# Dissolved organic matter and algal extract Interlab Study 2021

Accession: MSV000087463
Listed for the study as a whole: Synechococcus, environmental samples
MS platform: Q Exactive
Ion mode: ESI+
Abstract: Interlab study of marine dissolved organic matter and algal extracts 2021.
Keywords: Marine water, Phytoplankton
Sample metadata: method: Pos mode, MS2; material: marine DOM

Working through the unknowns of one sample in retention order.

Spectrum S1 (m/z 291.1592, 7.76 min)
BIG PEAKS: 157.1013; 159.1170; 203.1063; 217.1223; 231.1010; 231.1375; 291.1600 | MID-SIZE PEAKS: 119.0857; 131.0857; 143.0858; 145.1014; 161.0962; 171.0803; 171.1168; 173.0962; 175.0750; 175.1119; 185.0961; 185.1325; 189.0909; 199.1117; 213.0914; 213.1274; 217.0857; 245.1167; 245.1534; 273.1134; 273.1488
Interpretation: The ion is C17H23O4+. Estimated probability 1.00.
Peak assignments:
- 291.1600 C17H23O4+ (precursor)
- 273.1488 C17H21O3+
- 245.1534 C16H21O2+
- 231.1375 C15H19O2+
- 217.1223 C14H17O2+
- 217.0857 C13H13O3+
- 213.1274 C15H17O+
- 213.0914 C14H13O2+
- 203.1063 C13H15O2+
- 199.1117 C14H15O+
- 189.0909 C12H13O2+
- 185.1325 C14H17+
- 185.0961 C13H13O+
- 175.1119 C12H15O+
- 175.0750 C11H11O2+
- 173.0962 C12H13O+
- 171.1168 C13H15+
- 171.0803 C12H11O+
- 161.0962 C11H13O+
- 159.1170 C12H15+
- 157.1013 C12H13+
- 145.1014 C11H13+
- 143.0858 C11H11+
- 131.0857 C10H11+
- 119.0857 C9H11+

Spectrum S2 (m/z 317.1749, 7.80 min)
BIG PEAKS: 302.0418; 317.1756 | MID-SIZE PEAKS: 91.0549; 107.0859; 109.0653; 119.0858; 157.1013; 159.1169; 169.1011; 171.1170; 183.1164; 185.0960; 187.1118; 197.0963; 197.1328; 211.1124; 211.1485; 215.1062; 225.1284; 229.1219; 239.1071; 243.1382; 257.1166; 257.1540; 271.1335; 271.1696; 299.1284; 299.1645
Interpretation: The ion is C19H25O4+. Estimated probability 0.99.
Peak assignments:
- 317.1756 C19H25O4+ (precursor)
- 299.1645 C19H23O3+
- 271.1696 C18H23O2+
- 271.1335 C17H19O3+
- 257.1540 C17H21O2+
- 243.1382 C16H19O2+
- 239.1071 C16H15O2+
- 229.1219 C15H17O2+
- 225.1284 C16H17O+
- 215.1062 C14H15O2+
- 211.1485 C16H19+
- 211.1124 C15H15O+
- 197.1328 C15H17+
- 197.0963 C14H13O+
- 187.1118 C13H15O+
- 185.0960 C13H13O+
- 171.1170 C13H15+
- 169.1011 C13H13+
- 159.1169 C12H15+
- 157.1013 C12H13+
- 119.0858 C9H11+
- 109.0653 C7H9O+
- 107.0859 C8H11+
- 91.0549 C7H7+

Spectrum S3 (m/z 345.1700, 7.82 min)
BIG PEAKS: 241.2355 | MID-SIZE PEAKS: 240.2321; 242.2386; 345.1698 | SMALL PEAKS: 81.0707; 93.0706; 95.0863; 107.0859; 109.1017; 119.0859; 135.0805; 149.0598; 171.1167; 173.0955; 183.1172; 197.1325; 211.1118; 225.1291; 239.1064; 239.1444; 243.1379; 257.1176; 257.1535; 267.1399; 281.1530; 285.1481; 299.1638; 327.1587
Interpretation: The ion is C20H25O5+. Possibly formed in the source. Some main peaks are unassigned, so the spectrum may be mixed.

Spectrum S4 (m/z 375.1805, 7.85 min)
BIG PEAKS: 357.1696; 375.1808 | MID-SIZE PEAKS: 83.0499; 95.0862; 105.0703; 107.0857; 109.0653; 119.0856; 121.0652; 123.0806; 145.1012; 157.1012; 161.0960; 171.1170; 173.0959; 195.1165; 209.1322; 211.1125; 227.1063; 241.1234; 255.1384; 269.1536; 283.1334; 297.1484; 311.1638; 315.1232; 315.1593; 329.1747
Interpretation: The ion is C21H27O6+. A better scan would help confirm this. Estimated probability 0.98.
Peak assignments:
- 375.1808 C21H27O6+ (precursor)
- 357.1696 C21H25O5+
- 329.1747 C20H25O4+
- 315.1593 C19H23O4+
- 315.1232 C18H19O5+
- 311.1638 C20H23O3+
- 297.1484 C19H21O3+
- 283.1334 C18H19O3+
- 269.1536 C18H21O2+
- 255.1384 C17H19O2+
- 241.1234 C16H17O2+
- 227.1063 C15H15O2+
- 211.1125 C15H15O+
- 209.1322 C16H17+
- 195.1165 C15H15+
- 173.0959 C12H13O+
- 171.1170 C13H15+
- 161.0960 C11H13O+
- 157.1012 C12H13+
- 145.1012 C11H13+
- 121.0652 C8H9O+
- 119.0856 C9H11+
- 109.0653 C7H9O+
- 107.0857 C8H11+
- 105.0703 C8H9+
- 95.0862 C7H11+
- 83.0499 C5H7O+

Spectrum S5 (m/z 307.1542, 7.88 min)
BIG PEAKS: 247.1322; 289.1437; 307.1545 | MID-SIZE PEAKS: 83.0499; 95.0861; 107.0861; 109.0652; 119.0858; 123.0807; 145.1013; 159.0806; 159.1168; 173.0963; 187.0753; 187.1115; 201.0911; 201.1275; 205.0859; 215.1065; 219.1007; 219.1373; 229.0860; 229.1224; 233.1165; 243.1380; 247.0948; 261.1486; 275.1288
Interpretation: The ion is C17H23O5+. Estimated probability 1.00.
Peak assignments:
- 307.1545 C17H23O5+ (precursor)
- 289.1437 C17H21O4+
- 275.1288 C16H19O4+
- 261.1486 C16H21O3+
- 243.1380 C16H19O2+
- 229.1224 C15H17O2+
- 229.0860 C14H13O3+
- 215.1065 C14H15O2+
- 205.0859 C12H13O3+
- 201.1275 C14H17O+
- 201.0911 C13H13O2+
- 187.1115 C13H15O+
- 187.0753 C12H11O2+
- 173.0963 C12H13O+
- 159.1168 C12H15+
- 159.0806 C11H11O+
- 145.1013 C11H13+
- 119.0858 C9H11+
- 109.0652 C7H9O+
- 107.0861 C8H11+
- 95.0861 C7H11+
- 83.0499 C5H7O+

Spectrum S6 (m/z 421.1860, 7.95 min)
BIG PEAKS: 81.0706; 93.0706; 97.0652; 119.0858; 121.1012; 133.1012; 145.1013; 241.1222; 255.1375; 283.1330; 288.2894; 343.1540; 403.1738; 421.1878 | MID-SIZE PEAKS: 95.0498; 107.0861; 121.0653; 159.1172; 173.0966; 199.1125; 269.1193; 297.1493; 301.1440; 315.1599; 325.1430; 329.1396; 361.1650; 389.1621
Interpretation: Ion formula probably C22H29O8+. Estimated probability 0.81.
Peak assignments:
- 421.1878 C22H29O8+ (precursor)
- 389.1621 C21H25O7+
- 361.1650 C20H25O6+
- 343.1540 C20H23O5+
- 329.1396 C19H21O5+
- 325.1430 C20H21O4+
- 315.1599 C19H23O4+
- 301.1440 C18H21O4+
- 297.1493 C19H21O3+
- 283.1330 C18H19O3+
- 269.1193 C17H17O3+
- 255.1375 C17H19O2+
- 241.1222 C16H17O2+
- 199.1125 C14H15O+
- 173.0966 C12H13O+
- 159.1172 C12H15+
- 145.1013 C11H13+
- 121.0653 C8H9O+
- 119.0858 C9H11+
- 107.0861 C8H11+
- 97.0652 C6H9O+
- 95.0498 C6H7O+
- 93.0706 C7H9+
- 81.0706 C6H9+

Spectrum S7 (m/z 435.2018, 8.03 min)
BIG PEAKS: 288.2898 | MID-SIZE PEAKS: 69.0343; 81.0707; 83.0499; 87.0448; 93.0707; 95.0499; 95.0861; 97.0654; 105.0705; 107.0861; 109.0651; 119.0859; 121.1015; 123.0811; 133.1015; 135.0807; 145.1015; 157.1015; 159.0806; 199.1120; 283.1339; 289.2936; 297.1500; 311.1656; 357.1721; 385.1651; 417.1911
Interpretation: C23H31O8+; most likely C23H30O8 as [M+H]+. No structure assigned. Estimated probability 0.73.
Peak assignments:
- 417.1911 C23H29O7+
- 385.1651 C22H25O6+
- 357.1721 C21H25O5+
- 311.1656 C20H23O3+
- 297.1500 C19H21O3+
- 283.1339 C18H19O3+
- 199.1120 C14H15O+
- 159.0806 C11H11O+
- 157.1015 C12H13+
- 145.1015 C11H13+
- 135.0807 C9H11O+
- 119.0859 C9H11+
- 109.0651 C7H9O+
- 107.0861 C8H11+
- 105.0705 C8H9+
- 97.0654 C6H9O+
- 95.0861 C7H11+
- 95.0499 C6H7O+
- 93.0707 C7H9+
- 87.0448 C4H7O2+
- 83.0499 C5H7O+
- 81.0707 C6H9+
- 69.0343 C4H5O+

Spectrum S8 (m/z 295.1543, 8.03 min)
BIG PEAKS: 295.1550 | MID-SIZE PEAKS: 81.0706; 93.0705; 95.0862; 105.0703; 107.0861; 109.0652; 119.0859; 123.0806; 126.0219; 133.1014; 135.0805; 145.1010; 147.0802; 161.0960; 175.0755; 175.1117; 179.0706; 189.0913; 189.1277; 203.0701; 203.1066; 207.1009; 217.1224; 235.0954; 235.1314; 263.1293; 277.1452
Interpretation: C16H23O5+; most likely C16H22O5 as [M+H]+. No structure assigned. Estimated probability 0.85.
Peak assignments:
- 295.1550 C16H23O5+ (precursor)
- 277.1452 C16H21O4+
- 263.1293 C15H19O4+
- 217.1224 C14H17O2+
- 203.1066 C13H15O2+
- 189.1277 C13H17O+
- 189.0913 C12H13O2+
- 179.0706 C10H11O3+
- 175.1117 C12H15O+
- 175.0755 C11H11O2+
- 161.0960 C11H13O+
- 147.0802 C10H11O+
- 145.1010 C11H13+
- 135.0805 C9H11O+
- 119.0859 C9H11+
- 109.0652 C7H9O+
- 107.0861 C8H11+
- 105.0703 C8H9+
- 95.0862 C7H11+
- 93.0705 C7H9+
- 81.0706 C6H9+

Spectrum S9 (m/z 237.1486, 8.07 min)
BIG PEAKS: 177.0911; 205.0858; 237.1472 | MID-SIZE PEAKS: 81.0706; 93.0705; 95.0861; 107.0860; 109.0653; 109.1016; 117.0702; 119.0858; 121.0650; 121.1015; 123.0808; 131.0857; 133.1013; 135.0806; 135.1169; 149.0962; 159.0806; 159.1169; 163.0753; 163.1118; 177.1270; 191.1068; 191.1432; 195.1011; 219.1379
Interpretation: Precursor loses H2O to 219.1379, C3H6 to 195.1011, CH2O2 to 191.1432, C2H4O2 to 177.1270. Fragments with one fitting formula: 159.1169 C12H15+, 135.1169 C10H15+, 131.0857 C10H11+, 119.0858 C9H11+, 117.0702 C9H9+, 109.1016 C8H13+, 107.0860 C8H11+, 95.0861 C7H11+, 93.0705 C7H9+, 81.0706 C6H9+. No confident formula. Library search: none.

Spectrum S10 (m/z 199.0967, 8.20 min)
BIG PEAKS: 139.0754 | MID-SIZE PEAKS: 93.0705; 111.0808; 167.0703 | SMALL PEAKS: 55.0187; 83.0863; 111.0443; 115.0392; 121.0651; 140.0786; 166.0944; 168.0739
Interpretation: C10H15O4+; most likely C10H14O4 as [M+H]+. No structure assigned. Estimated probability 0.88.
Peak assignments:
- 167.0703 C9H11O3+
- 139.0754 C8H11O2+
- 121.0651 C8H9O+
- 115.0392 C5H7O3+
- 111.0808 C7H11O+
- 93.0705 C7H9+
- 83.0863 C6H11+
- 55.0187 C3H3O+

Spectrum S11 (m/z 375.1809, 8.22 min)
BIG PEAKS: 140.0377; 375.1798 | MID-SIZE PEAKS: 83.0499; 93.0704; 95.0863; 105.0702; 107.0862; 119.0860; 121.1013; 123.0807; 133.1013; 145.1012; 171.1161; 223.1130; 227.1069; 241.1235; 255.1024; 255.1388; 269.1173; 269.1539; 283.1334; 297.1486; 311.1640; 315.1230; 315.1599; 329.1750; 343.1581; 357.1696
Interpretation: C21H27O6+; most likely C21H26O6 as [M+H]+. No structure assigned. Estimated probability 0.82.
Peak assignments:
- 375.1798 C21H27O6+ (precursor)
- 357.1696 C21H25O5+
- 329.1750 C20H25O4+
- 315.1599 C19H23O4+
- 315.1230 C18H19O5+
- 311.1640 C20H23O3+
- 297.1486 C19H21O3+
- 283.1334 C18H19O3+
- 269.1539 C18H21O2+
- 269.1173 C17H17O3+
- 255.1388 C17H19O2+
- 255.1024 C16H15O3+
- 241.1235 C16H17O2+
- 227.1069 C15H15O2+
- 223.1130 C16H15O+
- 145.1012 C11H13+
- 119.0860 C9H11+
- 107.0862 C8H11+
- 105.0702 C8H9+
- 95.0863 C7H11+
- 93.0704 C7H9+
- 83.0499 C5H7O+

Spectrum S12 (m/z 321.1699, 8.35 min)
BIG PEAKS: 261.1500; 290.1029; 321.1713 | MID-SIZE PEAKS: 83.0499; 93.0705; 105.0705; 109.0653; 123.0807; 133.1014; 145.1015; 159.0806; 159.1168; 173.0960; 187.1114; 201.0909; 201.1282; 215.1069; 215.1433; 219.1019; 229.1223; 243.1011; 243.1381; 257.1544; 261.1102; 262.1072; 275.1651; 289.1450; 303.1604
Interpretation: C18H25O5+; most likely C18H24O5 as [M+H]+. No structure assigned. A better scan would help confirm this. Estimated probability 0.79.
Peak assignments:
- 321.1713 C18H25O5+ (precursor)
- 303.1604 C18H23O4+
- 289.1450 C17H21O4+
- 275.1651 C17H23O3+
- 261.1500 C16H21O3+
- 257.1544 C17H21O2+
- 243.1381 C16H19O2+
- 243.1011 C15H15O3+
- 229.1223 C15H17O2+
- 219.1019 C13H15O3+
- 215.1433 C15H19O+
- 215.1069 C14H15O2+
- 201.1282 C14H17O+
- 201.0909 C13H13O2+
- 187.1114 C13H15O+
- 173.0960 C12H13O+
- 159.1168 C12H15+
- 159.0806 C11H11O+
- 145.1015 C11H13+
- 109.0653 C7H9O+
- 105.0705 C8H9+
- 93.0705 C7H9+
- 83.0499 C5H7O+

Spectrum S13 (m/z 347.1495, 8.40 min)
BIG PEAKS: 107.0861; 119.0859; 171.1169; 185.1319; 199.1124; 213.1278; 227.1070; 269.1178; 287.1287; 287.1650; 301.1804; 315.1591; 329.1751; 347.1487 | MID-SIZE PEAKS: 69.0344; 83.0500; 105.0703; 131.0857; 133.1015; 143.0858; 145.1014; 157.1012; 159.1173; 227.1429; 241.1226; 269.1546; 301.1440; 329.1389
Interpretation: The ion is C19H23O6+. Estimated probability 0.99.
Peak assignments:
- 347.1487 C19H23O6+ (precursor)
- 329.1389 C19H21O5+
- 301.1440 C18H21O4+
- 287.1287 C17H19O4+
- 269.1546 C18H21O2+
- 269.1178 C17H17O3+
- 241.1226 C16H17O2+
- 227.1429 C16H19O+
- 227.1070 C15H15O2+
- 213.1278 C15H17O+
- 199.1124 C14H15O+
- 171.1169 C13H15+
- 159.1173 C12H15+
- 157.1012 C12H13+
- 145.1014 C11H13+
- 143.0858 C11H11+
- 131.0857 C10H11+
- 119.0859 C9H11+
- 107.0861 C8H11+
- 105.0703 C8H9+
- 83.0500 C5H7O+
- 69.0344 C4H5O+

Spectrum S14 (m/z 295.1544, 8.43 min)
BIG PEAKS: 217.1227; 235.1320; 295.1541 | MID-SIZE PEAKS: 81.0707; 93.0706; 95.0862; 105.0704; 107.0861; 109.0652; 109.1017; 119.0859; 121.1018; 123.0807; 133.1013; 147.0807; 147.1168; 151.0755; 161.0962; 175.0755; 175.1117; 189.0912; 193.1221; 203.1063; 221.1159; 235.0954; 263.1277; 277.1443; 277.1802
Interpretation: C16H23O5+; most likely C16H22O5 as [M+H]+. No structure assigned. Estimated probability 0.85.
Peak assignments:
- 295.1541 C16H23O5+ (precursor)
- 277.1443 C16H21O4+
- 263.1277 C15H19O4+
- 217.1227 C14H17O2+
- 203.1063 C13H15O2+
- 193.1221 C12H17O2+
- 189.0912 C12H13O2+
- 175.1117 C12H15O+
- 175.0755 C11H11O2+
- 161.0962 C11H13O+
- 151.0755 C9H11O2+
- 147.1168 C11H15+
- 147.0807 C10H11O+
- 119.0859 C9H11+
- 109.1017 C8H13+
- 109.0652 C7H9O+
- 107.0861 C8H11+
- 105.0704 C8H9+
- 95.0862 C7H11+
- 93.0706 C7H9+
- 81.0707 C6H9+

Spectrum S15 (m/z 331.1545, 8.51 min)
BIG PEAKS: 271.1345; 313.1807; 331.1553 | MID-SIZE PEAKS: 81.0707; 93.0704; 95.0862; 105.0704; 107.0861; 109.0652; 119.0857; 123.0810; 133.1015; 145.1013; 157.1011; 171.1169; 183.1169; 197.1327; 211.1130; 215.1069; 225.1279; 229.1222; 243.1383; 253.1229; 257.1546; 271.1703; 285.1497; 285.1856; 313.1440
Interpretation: The ion is C19H23O5+. Estimated probability 1.00.
Peak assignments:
- 331.1553 C19H23O5+ (precursor)
- 313.1440 C19H21O4+
- 285.1497 C18H21O3+
- 271.1345 C17H19O3+
- 257.1546 C17H21O2+
- 253.1229 C17H17O2+
- 243.1383 C16H19O2+
- 229.1222 C15H17O2+
- 225.1279 C16H17O+
- 215.1069 C14H15O2+
- 211.1130 C15H15O+
- 197.1327 C15H17+
- 183.1169 C14H15+
- 171.1169 C13H15+
- 157.1011 C12H13+
- 145.1013 C11H13+
- 119.0857 C9H11+
- 109.0652 C7H9O+
- 107.0861 C8H11+
- 105.0704 C8H9+
- 95.0862 C7H11+
- 93.0704 C7H9+
- 81.0707 C6H9+

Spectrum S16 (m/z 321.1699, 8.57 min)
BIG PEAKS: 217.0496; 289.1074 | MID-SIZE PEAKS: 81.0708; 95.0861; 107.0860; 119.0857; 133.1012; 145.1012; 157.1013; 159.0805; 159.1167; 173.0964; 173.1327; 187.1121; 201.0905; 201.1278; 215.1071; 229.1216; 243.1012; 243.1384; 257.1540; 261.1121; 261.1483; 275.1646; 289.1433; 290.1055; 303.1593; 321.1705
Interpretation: C18H25O5+; most likely C18H24O5 as [M+H]+. No structure assigned. Estimated probability 0.83.
Peak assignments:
- 321.1705 C18H25O5+ (precursor)
- 303.1593 C18H23O4+
- 289.1433 C17H21O4+
- 275.1646 C17H23O3+
- 261.1483 C16H21O3+
- 261.1121 C15H17O4+
- 257.1540 C17H21O2+
- 243.1384 C16H19O2+
- 243.1012 C15H15O3+
- 215.1071 C14H15O2+
- 201.1278 C14H17O+
- 187.1121 C13H15O+
- 173.1327 C13H17+
- 173.0964 C12H13O+
- 159.1167 C12H15+
- 159.0805 C11H11O+
- 157.1013 C12H13+
- 145.1012 C11H13+
- 119.0857 C9H11+
- 107.0860 C8H11+
- 95.0861 C7H11+
- 81.0708 C6H9+

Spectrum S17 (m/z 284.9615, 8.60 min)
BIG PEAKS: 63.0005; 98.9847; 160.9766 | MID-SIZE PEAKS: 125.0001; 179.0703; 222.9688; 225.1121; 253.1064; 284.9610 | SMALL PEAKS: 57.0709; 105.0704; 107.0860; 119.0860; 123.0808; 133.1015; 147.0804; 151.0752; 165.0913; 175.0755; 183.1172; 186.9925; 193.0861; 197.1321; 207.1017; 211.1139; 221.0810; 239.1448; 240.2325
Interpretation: Likely Tris(2-chloroethyl) phosphate, O=P(OCCCl)(OCCCl)OCCCl (C6H12Cl3O4P, [M+H]+). Estimated probability 0.71.
Chance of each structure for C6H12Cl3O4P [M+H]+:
- Tris(2-chloroethyl) phosphate, O=P(OCCCl)(OCCCl)OCCCl: 71%
- something else: 29%

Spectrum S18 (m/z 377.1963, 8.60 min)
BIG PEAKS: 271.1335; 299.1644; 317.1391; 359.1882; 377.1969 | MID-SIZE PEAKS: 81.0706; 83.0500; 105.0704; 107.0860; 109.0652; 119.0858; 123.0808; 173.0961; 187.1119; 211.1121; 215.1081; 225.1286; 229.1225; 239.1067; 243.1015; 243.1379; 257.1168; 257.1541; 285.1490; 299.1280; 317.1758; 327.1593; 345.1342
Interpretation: C21H29O6+; most likely C21H28O6 as [M+H]+. No structure assigned. Estimated probability 0.83.
Peak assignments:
- 377.1969 C21H29O6+ (precursor)
- 359.1882 C21H27O5+
- 327.1593 C20H23O4+
- 317.1758 C19H25O4+
- 317.1391 C18H21O5+
- 299.1644 C19H23O3+
- 299.1280 C18H19O4+
- 285.1490 C18H21O3+
- 271.1335 C17H19O3+
- 257.1541 C17H21O2+
- 257.1168 C16H17O3+
- 243.1379 C16H19O2+
- 243.1015 C15H15O3+
- 229.1225 C15H17O2+
- 225.1286 C16H17O+
- 215.1081 C14H15O2+
- 211.1121 C15H15O+
- 187.1119 C13H15O+
- 173.0961 C12H13O+
- 119.0858 C9H11+
- 109.0652 C7H9O+
- 107.0860 C8H11+
- 105.0704 C8H9+
- 83.0500 C5H7O+
- 81.0706 C6H9+

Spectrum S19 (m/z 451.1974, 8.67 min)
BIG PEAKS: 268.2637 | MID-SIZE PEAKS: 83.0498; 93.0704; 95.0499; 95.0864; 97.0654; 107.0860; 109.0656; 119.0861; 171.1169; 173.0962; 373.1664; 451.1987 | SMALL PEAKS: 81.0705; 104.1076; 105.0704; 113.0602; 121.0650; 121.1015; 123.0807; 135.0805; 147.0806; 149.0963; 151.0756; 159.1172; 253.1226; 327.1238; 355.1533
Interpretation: Ion formula probably C23H31O9+. Estimated probability 0.84.
Peak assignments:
- 451.1987 C23H31O9+ (precursor)
- 373.1664 C21H25O6+
- 355.1533 C21H23O5+
- 253.1226 C17H17O2+
- 173.0962 C12H13O+
- 171.1169 C13H15+
- 159.1172 C12H15+
- 151.0756 C9H11O2+
- 149.0963 C10H13O+
- 147.0806 C10H11O+
- 135.0805 C9H11O+
- 121.0650 C8H9O+
- 119.0861 C9H11+
- 113.0602 C6H9O2+
- 109.0656 C7H9O+
- 107.0860 C8H11+
- 105.0704 C8H9+
- 97.0654 C6H9O+
- 95.0864 C7H11+
- 95.0499 C6H7O+
- 93.0704 C7H9+
- 83.0498 C5H7O+
- 81.0705 C6H9+
